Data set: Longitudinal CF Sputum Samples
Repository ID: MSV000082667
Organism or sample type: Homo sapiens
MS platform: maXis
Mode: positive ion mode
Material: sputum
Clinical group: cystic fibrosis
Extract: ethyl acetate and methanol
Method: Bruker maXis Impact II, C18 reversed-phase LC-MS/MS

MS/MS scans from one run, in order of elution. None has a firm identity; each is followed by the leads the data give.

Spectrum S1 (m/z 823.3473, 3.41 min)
166.0868[247] (C9H12NO2+)
187.0717[349]
201.1245[285] (C9H17N2O3+)
229.1177[299]
280.1320[281]
286.1396[329]
316.1100[542]
374.1269[220]
387.1891[177]
409.1712[478]
415.1839[475]
429.2001[166]
430.1521[296]
544.2274[526]
641.2461[200]
658.2708[399]
659.2579[283]
660.2571[246]
778.3228[183] (C34H48N7O14+ loss of CH3NO)
806.3250[252] (C35H48N7O15+ loss of NH3)
807.3229[250]
823.3518[999] (C35H51N8O15+ precursor)
Interpretation: Ion C35H51N8O15+, likely [M+H]+ of C35H50N8O15; structure open.
Chance of each structure for C35H50N8O15 [M+H]+: CC(C)CC(NC(=O)C(N)CC(=O)O)C(=O)NCC(=O)NC(CCC(=O)O)C(=O)NC(CCC(=O)O)C(=O)NC(CC(N)=O)C(=O)NC(Cc1ccccc1)C(=O)O: 19%; CC(C)CC(N)C(=O)NC(CC(=O)O)C(=O)NCC(=O)NC(CCC(=O)O)C(=O)NC(CCC(=O)O)C(=O)NC(CC(N)=O)C(=O)NC(Cc1ccccc1)C(=O)O (in silico): 3%; something else: 78%

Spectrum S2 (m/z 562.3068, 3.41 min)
102.0570[203]
116.0731[175]
120.0832[176]
132.1035[192]
136.0784[258]
161.0942[234]
171.0776[999] (C7H11N2O3+)
187.1087[116] (C8H15N2O3+)
189.0880[184] (C7H13N2O4+)
197.1253[155] (C5H17N4O4+)
201.1262[280] (C14H17O+)
212.1042[144]
215.1385[456] (C10H19N2O3+)
216.1403[139]
231.1137[123] (C13H15N2O2+)
243.1339[150] (C11H19N2O4+)
249.1582[144] (C14H21N2O2+)
281.1208[150]
300.1167[660]
301.1205[114]
318.1288[326] (C12H20N3O7+)
326.1487[194]
Interpretation: Tentative composition C24H44N5O10+.

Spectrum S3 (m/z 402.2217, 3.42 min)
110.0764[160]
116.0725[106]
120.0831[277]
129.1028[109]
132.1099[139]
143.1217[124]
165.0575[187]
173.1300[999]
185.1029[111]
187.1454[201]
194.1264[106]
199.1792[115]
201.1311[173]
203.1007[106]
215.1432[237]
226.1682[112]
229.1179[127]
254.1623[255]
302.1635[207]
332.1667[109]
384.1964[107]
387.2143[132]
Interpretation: Tentative composition C18H32N3O7+. A better scan would help confirm this.

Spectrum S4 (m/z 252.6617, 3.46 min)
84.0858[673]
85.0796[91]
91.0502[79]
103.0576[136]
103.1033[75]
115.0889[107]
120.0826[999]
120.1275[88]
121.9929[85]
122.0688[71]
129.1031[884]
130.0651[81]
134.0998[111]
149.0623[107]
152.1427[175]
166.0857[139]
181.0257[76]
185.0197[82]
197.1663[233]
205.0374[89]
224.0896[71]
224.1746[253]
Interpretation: Formula: undetermined. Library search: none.

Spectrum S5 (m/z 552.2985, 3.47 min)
86.1022[511]
110.0716[366] (C5H8N3+)
120.0807[469] (C8H10N+)
129.1043[878]
147.0782[215]
147.1162[321] (C11H15+)
155.0810[505] (C7H11N2O2+)
166.0876[232]
199.1794[370] (C11H23N2O+)
201.1228[859] (C9H17N2O3+)
215.1378[371] (C10H19N2O3+)
218.1513[247]
229.1586[347] (C16H21O+)
230.1531[330] (C15H20NO+)
258.1444[999] (C11H20N3O4+)
284.1227[555] (C12H18N3O5+)
297.1514[959] (C12H25O8+)
318.6960[288]
325.1530[274]
371.2282[599] (C17H31N4O5+)
383.2755[221]
496.3595[388]
Interpretation: Tentative composition C26H42N5O8+. A better scan would help confirm this.

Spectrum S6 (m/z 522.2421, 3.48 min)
86.0993[262]
104.0549[144]
120.0827[332] (C5H14NS+)
127.0885[456]
129.1048[339]
136.0767[159] (C8H10NO+)
143.1195[747]
144.1246[133]
150.0571[99] (C5H12NO2S+)
159.0926[228] (C10H11N2+)
175.0898[819] (C7H15N2OS+)
189.0678[114]
199.0555[146]
199.0677[160]
201.1215[126]
203.0849[999]
215.1423[98] (C15H19O+)
260.1057[823]
263.1368[158]
284.1411[117]
345.1889[95]
444.2046[137]
Interpretation: Tentative composition C21H40N5O6S2+.

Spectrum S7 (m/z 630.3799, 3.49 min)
86.0999[350]
171.1142[238]
201.1219[256] (C9H17N2O3+)
202.0804[196]
228.1295[294] (C5H18N5O5+)
272.1280[190] (C16H18NO3+)
287.1655[266]
288.0826[282]
296.1928[200] (C10H26N5O5+)
297.1550[674]
298.1547[270] (C17H20N3O2+)
300.1609[264]
315.1644[999]
382.2434[182]
387.1514[315] (C15H23N4O8+)
400.2534[788]
401.2572[257]
410.2369[486]
428.2477[518]
429.2538[190]
495.3271[214]
630.3762[407] (C28H52N7O9+ precursor)
Interpretation: Tentative composition C28H52N7O9+. A better scan would help confirm this.
Chance of each structure for C28H51N7O9 [M+H]+: CCC(C)C(NC(=O)CNC(=O)C(N)CO)C(=O)NC(C)C(=O)NC(C(=O)NC(C)C(=O)NC(CC(C)C)C(=O)O)C(C)C: 8%; CCC(C)C(NC(=O)C(CC(C)C)NC(=O)C(CO)NC(=O)C(N)CC(N)=O)C(=O)NC(C(=O)NC(C)C(=O)O)C(C)CC (in silico): 6%; something else: 86%

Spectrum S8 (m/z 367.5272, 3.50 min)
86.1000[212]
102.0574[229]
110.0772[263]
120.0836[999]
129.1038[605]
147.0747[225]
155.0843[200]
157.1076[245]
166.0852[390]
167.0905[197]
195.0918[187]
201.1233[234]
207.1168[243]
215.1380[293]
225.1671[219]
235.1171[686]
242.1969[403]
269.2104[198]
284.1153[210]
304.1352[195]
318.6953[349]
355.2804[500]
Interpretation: Small ions: 147.0747 C5H11N2O3+. Formula: undetermined. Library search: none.

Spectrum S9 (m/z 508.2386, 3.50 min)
86.1023[179]
120.0829[418]
129.1045[221]
143.0467[149]
157.0638[137] (C11H9O+)
159.0928[252]
166.0849[158] (C9H12NO2+)
167.0465[96]
184.0700[296] (C7H10N3O3+)
185.0570[319]
201.1242[316] (C9H17N2O3+)
202.0820[706] (C7H12N3O4+)
212.0631[83]
215.1379[105] (C10H19N2O3+)
229.1515[146]
230.0762[999] (C8H12N3O5+)
231.0822[70]
263.1016[104] (C13H15N2O4+)
280.1292[159] (C13H18N3O4+)
280.1747[75]
284.1204[169] (C7H18N5O7+)
343.1574[85]
Interpretation: Ion C23H34N5O8+, likely [M+H]+ of C23H33N5O8; structure open.
Chance of each structure for C23H33N5O8 [M+H]+: CC(C)CC(NC(=O)C(CC(=O)O)NC(=O)C(N)CC(N)=O)C(=O)NC(Cc1ccccc1)C(=O)O (in silico): 7%; CCC(C)C(NC(=O)C(CC(=O)O)NC(=O)C(N)CC(N)=O)C(=O)NC(Cc1ccccc1)C(=O)O (in silico): 3%; something else: 90%

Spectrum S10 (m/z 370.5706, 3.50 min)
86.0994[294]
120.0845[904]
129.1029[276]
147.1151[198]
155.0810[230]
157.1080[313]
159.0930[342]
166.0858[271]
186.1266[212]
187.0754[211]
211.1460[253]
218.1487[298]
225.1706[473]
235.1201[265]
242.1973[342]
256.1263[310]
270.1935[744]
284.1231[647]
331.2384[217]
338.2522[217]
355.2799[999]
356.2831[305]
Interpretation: Small ions: 129.1029 C6H13N2O+. Formula: undetermined. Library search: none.

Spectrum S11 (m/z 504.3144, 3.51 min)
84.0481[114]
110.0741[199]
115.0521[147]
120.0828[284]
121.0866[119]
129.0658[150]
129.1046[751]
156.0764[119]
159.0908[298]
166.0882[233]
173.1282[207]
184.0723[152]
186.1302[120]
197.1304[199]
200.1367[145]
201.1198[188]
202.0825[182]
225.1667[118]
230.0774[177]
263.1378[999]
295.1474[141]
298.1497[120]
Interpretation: Formula: undetermined. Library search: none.

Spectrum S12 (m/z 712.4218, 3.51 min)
136.0791[99]
155.0852[48] (C12H11+)
187.1082[42] (C8H15N2O3+)
201.1201[50]
215.1378[41] (C10H19N2O3+)
230.0976[42]
243.1337[79]
284.1229[489]
285.1270[43]
300.1549[90]
369.2073[102]
397.2076[502]
398.2104[133]
415.2261[60]
486.2551[999] (C21H36N5O8+)
487.2546[261] (C24H39O10+)
510.2844[66]
623.3627[43] (C31H51N4O9+ loss of C2H7N3O)
708.3548[53]
709.3453[71]
710.3727[40]
712.4267[239] (C33H58N7O10+ precursor)
Interpretation: Ion C33H58N7O10+, likely [M+H]+ of C33H57N7O10; structure open.

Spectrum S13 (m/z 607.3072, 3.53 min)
86.1016[240]
102.0599[278]
120.0820[783]
157.1359[621]
177.1035[999]
185.1291[779] (C9H17N2O2+)
201.0878[698]
201.1252[262]
205.0979[424] (C11H13N2O2+)
215.1419[253] (C15H19O+)
219.0956[330]
229.1491[211]
242.1516[942]
249.1214[412]
263.1356[256]
277.1166[512]
279.1723[293] (C20H23O+)
334.1424[311]
361.2153[344]
378.1699[215]
405.1756[257]
518.2554[295] (C25H36N5O7+ loss of C3H7NO2)
Interpretation: Ion C28H43N6O9+, likely [M+H]+ of C28H42N6O9; structure open. A better scan would help confirm this.

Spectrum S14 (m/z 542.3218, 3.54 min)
120.0821[324]
129.1064[67]
166.0866[312] (C9H12NO2+)
188.0719[76]
213.0863[73] (C9H13N2O4+)
221.1306[105] (C17H17+)
229.1533[128] (C11H21N2O3+)
231.0969[74] (C9H15N2O5+)
249.1230[757] (C13H17N2O3+)
250.1270[172]
267.1331[999] (C13H19N2O4+)
268.1342[106]
277.1165[663] (C14H17N2O4+)
278.1188[92]
298.1441[84] (C18H20NO3+)
316.1840[77]
360.1540[200]
378.1642[365] (C13H24N5O8+)
379.1677[96]
436.2436[81] (C22H34N3O6+)
525.2321[164]
526.2295[98]
Interpretation: Tentative composition C25H44N5O8+. A better scan would help confirm this.

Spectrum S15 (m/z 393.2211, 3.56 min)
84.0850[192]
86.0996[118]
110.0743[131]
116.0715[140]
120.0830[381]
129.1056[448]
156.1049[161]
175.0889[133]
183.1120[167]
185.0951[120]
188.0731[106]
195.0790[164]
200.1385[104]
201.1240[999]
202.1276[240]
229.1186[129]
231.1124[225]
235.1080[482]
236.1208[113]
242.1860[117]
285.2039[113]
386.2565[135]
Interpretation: Small ions: 116.0715 C5H10NO2+. Formula: undetermined. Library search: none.

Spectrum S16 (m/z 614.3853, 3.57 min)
101.0721[172] (C4H9N2O+)
157.1340[231] (C8H17N2O+)
182.0881[115]
185.1274[286] (C9H17N2O2+)
200.1027[324] (C8H14N3O3+)
201.1271[115] (C14H17O+)
229.1175[125]
231.1653[151]
235.1030[109] (C7H15N4O5+)
242.1497[275] (C11H20N3O3+)
254.1510[111]
282.1497[161]
299.1670[408]
313.1857[999]
314.1891[195]
367.2297[108]
370.2096[252] (C16H28N5O5+)
384.2197[667]
412.2517[155]
455.2919[106]
483.2892[191] (C22H39N6O6+)
484.3016[113]
Interpretation: Tentatively CCC(C)C(NC(=O)C(NC(=O)C(C)NC(=O)C(C)N)C(C)C)C(=O)NC(CCC(N)=O)C(=O)NC(CC(C)C)C(=O)O or a related isomer (C28H51N7O8, [M+H]+).

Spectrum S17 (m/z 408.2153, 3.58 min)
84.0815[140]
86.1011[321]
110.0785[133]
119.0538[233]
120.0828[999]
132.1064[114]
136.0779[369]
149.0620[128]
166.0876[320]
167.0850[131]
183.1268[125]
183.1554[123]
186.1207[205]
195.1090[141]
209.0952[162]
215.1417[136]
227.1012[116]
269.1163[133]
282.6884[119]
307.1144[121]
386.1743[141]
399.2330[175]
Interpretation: The ion is C20H30N3O6+. A better scan would help confirm this. Some main peaks are unassigned, so the spectrum may be mixed.

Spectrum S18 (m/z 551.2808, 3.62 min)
113.0724[39]
115.0913[65]
120.0837[81]
156.1041[27]
166.0871[85] (C9H12NO2+)
171.1142[30]
201.1236[999] (C9H17N2O3+)
202.1257[82]
217.0817[27]
228.1350[52]
229.1176[268]
243.1082[28]
254.1534[38]
260.1376[47] (C14H18N3O2+)
263.1379[39]
289.1166[79]
306.1432[292] (C15H20N3O4+)
307.1476[29]
323.1715[28]
331.6687[27]
369.1739[52]
386.2016[31]
Interpretation: Ion C25H39N6O8+, likely [M+H]+ of C25H38N6O8; structure open. A better scan would help confirm this.

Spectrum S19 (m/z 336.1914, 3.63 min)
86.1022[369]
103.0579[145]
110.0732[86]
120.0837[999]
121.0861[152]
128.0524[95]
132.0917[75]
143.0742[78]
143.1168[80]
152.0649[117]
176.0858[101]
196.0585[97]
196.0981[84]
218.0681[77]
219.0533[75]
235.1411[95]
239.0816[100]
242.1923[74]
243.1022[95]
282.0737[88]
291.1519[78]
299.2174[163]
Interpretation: Tentative composition C17H26N3O4+. Some main peaks are unassigned, so the spectrum may be mixed.

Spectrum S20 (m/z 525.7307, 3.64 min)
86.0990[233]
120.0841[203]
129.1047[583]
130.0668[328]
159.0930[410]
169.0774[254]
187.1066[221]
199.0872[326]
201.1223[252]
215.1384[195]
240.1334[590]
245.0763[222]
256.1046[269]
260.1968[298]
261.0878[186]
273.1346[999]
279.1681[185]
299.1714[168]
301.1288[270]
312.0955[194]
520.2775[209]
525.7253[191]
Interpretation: Formula: undetermined. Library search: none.

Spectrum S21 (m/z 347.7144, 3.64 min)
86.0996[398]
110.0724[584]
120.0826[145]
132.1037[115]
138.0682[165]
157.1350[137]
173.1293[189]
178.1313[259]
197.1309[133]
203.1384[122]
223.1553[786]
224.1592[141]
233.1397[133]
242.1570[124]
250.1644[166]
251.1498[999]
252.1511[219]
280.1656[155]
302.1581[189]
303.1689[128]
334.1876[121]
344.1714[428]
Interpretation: Formula: undetermined. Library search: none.

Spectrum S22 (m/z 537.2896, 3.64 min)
102.0571[99]
110.0731[53]
120.0829[335]
136.0775[999]
137.0785[75]
141.1059[66]
169.1309[60]
197.1255[215] (C5H17N4O4+)
201.1241[86] (C9H17N2O3+)
215.1386[691] (C10H19N2O3+)
229.1155[95] (C5H17N4O6+)
243.1321[209] (C11H19N2O4+)
244.0950[72] (C14H14NO3+)
247.1045[122]
251.1511[52]
261.1561[89] (C10H21N4O4+)
265.1208[64] (C18H17O2+)
277.1225[109] (C19H17O2+)
295.1647[377] (C15H23N2O4+)
368.1853[69]
406.2086[62]
528.2543[58]
Interpretation: Ion C26H41N4O8+, likely [M+H]+ of C26H40N4O8; structure open.
